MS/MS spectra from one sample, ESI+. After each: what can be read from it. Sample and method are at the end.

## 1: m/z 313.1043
strong (>30%): 313.1039 [C16H18NaO5+ (precursor)]
medium (5-30%): 57.0705 [C4H9+] 69.0704 [C5H9+] 71.0861 [C5H11+] 81.0704 [C6H9+] 95.0857 [C7H11+] 128.1433 142.1587 151.0389 [C8H7O3+] 154.1227 215.8241 217.0489 283.0300 299.0600
Best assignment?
Ion formula probably C16H18NaO5+. Confidence 0.63. The spectrum may be mixed. Retention time: 361 s. CE 40.

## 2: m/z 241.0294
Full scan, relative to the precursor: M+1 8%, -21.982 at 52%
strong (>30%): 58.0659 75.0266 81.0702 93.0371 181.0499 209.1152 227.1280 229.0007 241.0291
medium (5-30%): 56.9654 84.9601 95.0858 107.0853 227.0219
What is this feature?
Not annotated. Retention time: 361 s. CE 40.

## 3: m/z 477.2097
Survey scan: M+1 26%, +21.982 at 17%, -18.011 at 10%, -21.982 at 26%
strong (>30%): 177.0548 [C10H9O3+] 251.0920 [C13H15O5+] 445.1833 [C22H30NaO8+] 477.2112 [C23H34NaO9+ (precursor)]
medium (5-30%): 58.9613 64.9782 145.0287 [C9H5O2+] 273.0732 [C13H14NaO5+]
weak (<5%): 53.0215 53.0243 117.0340 [C8H5O+] 251.1227 300.9456 446.1886
Which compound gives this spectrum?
C23H34NaO9+; most likely C23H34O9 as [M+Na]+. No structure assigned. Confidence 0.83. Retention time: 361 s. CE 40.

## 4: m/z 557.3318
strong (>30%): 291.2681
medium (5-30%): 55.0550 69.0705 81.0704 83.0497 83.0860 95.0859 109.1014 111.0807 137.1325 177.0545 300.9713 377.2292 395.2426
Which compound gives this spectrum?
Candidate ion formulas, none certain: C29H49O10+, score 0.85. Under C29H49O10+: assigned ions: 395.2426 C22H35O6+, 291.2681 C20H35O+, 177.0545 C10H9O3+, 137.1325 C10H17+, 111.0807 C7H11O+, 109.1014 C8H13+, 95.0859 C7H11+, 83.0860 C6H11+, 83.0497 C5H7O+, 81.0704 C6H9+, 69.0705 C5H9+, 55.0550 C4H7+. The spectrum may be mixed. Retention time: 362 s. CE 40.

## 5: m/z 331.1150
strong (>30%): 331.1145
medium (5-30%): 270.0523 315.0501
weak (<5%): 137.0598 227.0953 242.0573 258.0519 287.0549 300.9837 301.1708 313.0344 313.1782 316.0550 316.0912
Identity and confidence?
Ion formula probably C16H20NaO6+. The spectrum may be mixed. Retention time: 362 s. CE 40.

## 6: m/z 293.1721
strong (>30%): 293.1724 [C15H26NaO4+ (precursor)]
medium (5-30%): 81.0704 [C6H9+] 95.0498 [C6H7O+] 95.0859 [C7H11+] 275.1624 [C15H24NaO3+] 275.2007
weak (<5%): 55.0550 [C4H7+] 67.0551 [C5H7+] 69.0705 [C5H9+] 84.9603 93.0703 [C7H9+] 107.0861 [C8H11+] 137.0962 [C9H13O+] 151.1120 [C10H15O+]
What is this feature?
C15H26NaO4+; most likely C15H26O4 as [M+Na]+. No structure assigned. Confidence 0.73. The spectrum may be mixed. Retention time: 362 s. CE 40.

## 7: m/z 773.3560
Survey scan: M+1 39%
strong (>30%): 507.2933 [C26H44NaO8+] 773.3557 [C35H58NaO17+ (precursor)]
medium (5-30%): 245.0637 [C8H14NaO7+] 289.0523 300.9614 345.2390 363.2505 [C20H36NaO4+] 445.2935 [C25H42NaO5+] 525.3024 729.3646 755.3423
weak (<5%): 185.0421 [C6H10NaO5+] 447.2720 [C24H40NaO6+] 463.3022
What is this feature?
C35H58NaO17+; most likely C35H58O17 as [M+Na]+. No structure assigned. Confidence 0.86. Retention time: 362 s. CE 40.

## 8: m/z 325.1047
strong (>30%): 325.1049 [C17H18NaO5+ (precursor)]
medium (5-30%): 55.0549 [C4H7+] 67.0549 [C5H7+] 69.0705 [C5H9+] 81.0705 [C6H9+] 83.0862 [C6H11+] 93.0704 [C7H9+] 95.0495 [C6H7O+] 95.0860 [C7H11+] 107.0859 [C8H11+] 109.1014 [C8H13+] 121.1012 [C9H13+] 123.1170 [C9H15+] 307.2641
What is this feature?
C17H18NaO5+; most likely C17H18O5 as [M+Na]+. No structure assigned. Confidence 0.80. The spectrum may be mixed. Retention time: 362 s. CE 40.

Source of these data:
Species: Triticum aestivum
MS platform: Thermo Q Exactive HF-X Orbitrap
Run details: extract: 80% methanol; strain: Zhoumai 22; method: positive polarity, C18; material: grain; chromatography: Reversed phase; Thermo Hypersil GOLD C18 (100 x 2.1mm, 1.9um); cultivar: ZM22
Title: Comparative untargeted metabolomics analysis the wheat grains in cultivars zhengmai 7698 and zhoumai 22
